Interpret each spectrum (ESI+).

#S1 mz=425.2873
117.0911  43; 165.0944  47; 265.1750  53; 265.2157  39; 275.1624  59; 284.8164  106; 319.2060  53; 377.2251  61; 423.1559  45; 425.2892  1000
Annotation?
Ion formula probably C24H41O6+. A better scan would help confirm this. It comes off at 7.5 min.

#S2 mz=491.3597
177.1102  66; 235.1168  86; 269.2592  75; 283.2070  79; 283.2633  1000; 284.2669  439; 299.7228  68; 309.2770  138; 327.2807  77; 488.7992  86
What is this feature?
[M+H]+ of C26H50O8; a weak lead is CCCCCCCCCCCCCCCC(=O)OCCOCCOCCOCCOCC(=O)O or something close to it. A better scan would help confirm this. Confidence 0.67. It comes off at 7.5 min.
Candidates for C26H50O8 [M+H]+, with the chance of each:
- CCCCCCCCCCCCCCCC(=O)OCCOCCOCCOCCOCC(=O)O (0.67)
- none of these (0.33)
Annotated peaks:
- 309.2770 C20H37O2+ (C6H14O6 lost)
- 283.2633 C18H35O2+
- 235.1168 C10H19O6+

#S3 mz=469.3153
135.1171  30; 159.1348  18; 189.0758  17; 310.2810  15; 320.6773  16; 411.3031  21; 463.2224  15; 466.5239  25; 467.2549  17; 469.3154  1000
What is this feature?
Ion formula probably C26H45O7+. It comes off at 7.5 min.

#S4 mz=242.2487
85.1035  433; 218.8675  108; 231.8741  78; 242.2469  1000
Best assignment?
Ion formula probably C15H32NO+. It comes off at 7.5 min.

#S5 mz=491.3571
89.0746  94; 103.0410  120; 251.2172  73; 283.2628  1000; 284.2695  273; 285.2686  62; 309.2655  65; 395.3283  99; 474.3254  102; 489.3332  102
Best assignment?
[M+H]+ of C26H50O8; a weak lead is CCCCCCCCCCCCCCCC(=O)OCCOCCOCCOCCOCC(=O)O or something close to it. A better scan would help confirm this. Confidence 0.67. It comes off at 7.5 min.
Candidates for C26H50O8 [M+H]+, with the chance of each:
- CCCCCCCCCCCCCCCC(=O)OCCOCCOCCOCCOCC(=O)O (0.67)
- none of these (0.33)
Annotated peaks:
- 283.2628 C18H35O2+

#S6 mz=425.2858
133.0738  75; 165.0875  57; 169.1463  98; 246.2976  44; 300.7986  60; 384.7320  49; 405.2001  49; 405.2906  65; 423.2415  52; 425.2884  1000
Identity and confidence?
Ion formula probably C22H42NaO6+. A better scan would help confirm this. It comes off at 7.5 min.

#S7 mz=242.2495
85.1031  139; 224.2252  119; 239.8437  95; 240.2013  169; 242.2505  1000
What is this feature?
Ion formula probably C15H32NO+. A better scan would help confirm this. It comes off at 7.6 min.

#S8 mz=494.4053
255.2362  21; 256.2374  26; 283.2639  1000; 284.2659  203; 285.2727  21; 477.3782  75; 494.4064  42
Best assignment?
Composition C26H56NO7+; not identified further. Much of the strong signal is not assigned to this ion. It comes off at 7.6 min.

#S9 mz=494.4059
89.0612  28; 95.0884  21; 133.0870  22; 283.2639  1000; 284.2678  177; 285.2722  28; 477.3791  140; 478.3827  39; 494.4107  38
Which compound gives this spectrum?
Composition C26H56NO7+; not identified further. Much of the strong signal is not assigned to this ion. It comes off at 7.6 min.

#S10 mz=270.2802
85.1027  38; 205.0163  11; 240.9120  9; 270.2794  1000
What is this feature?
Composition C17H36NO+; not identified further. A better scan would help confirm this. It comes off at 7.6 min.

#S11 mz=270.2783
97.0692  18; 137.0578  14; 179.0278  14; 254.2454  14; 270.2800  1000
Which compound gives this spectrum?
Ion formula probably C17H36NO+. A better scan would help confirm this. It comes off at 7.6 min.

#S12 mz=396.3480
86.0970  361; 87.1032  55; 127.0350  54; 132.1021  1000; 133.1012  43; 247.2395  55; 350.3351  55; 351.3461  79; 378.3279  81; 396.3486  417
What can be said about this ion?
Tentatively the lipid FA 18:1 amide of leucine (C24H45NO3, [M+H]+). A better scan would help confirm this. Confidence 0.69. It comes off at 7.7 min.
Annotated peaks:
- 396.3486 precursor
- 132.1021 C6H14NO2+
- 86.0970 C5H12N+

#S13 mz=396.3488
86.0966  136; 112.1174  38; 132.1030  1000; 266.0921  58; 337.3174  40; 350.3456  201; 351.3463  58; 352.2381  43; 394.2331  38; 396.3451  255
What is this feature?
Composition C24H46NO3+; not identified further. A better scan would help confirm this. It comes off at 7.7 min.

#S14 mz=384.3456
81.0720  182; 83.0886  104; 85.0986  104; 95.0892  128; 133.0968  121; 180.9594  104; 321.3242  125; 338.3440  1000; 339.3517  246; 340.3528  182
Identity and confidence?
Composition C23H46NO3+; not identified further. A better scan would help confirm this. It comes off at 7.7 min.

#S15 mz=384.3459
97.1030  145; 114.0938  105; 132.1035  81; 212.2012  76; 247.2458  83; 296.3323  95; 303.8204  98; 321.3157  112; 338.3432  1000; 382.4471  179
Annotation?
Ion C23H46NO3+, likely [M+H]+ of C23H45NO3; structure open. Confidence 0.77. It comes off at 7.7 min.
Annotated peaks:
- 338.3432 C22H44NO+ (CH2O2 lost)
- 321.3157 C22H41O+ (CH5NO2 lost)
- 296.3323 C20H42N+ (C3H4O3 lost)
- 212.2012 C13H26NO+ (C10H20O2 lost)

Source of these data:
Sample origin: Homo sapiens
Acquired on: maXis
Study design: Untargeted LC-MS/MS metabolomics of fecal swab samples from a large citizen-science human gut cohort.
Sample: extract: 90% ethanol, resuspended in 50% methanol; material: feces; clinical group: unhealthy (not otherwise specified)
Title: AmericanGut3K dataset
